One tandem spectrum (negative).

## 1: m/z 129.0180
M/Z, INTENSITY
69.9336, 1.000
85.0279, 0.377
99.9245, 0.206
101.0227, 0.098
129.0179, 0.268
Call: Reads as inorganic or metal-containing ion. (p = 0.80) The spectrum may be mixed. tR 1531 s. CE 21.5.

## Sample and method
Source: Solanum lycopersicum
Instrument: Thermo Q Exactive Plus Orbitrap
Sample metadata: extract: isopropanol/chloroform/methanol lipid extraction; strain: Moneymaker; treatment: hypoxia (48 h waterlogging); material: roots; method: C30 reversed phase, negative mode; chromatography: Reversed phase; Thermo Accucore C30 (150 x 2.1mm,2.6um)
Project: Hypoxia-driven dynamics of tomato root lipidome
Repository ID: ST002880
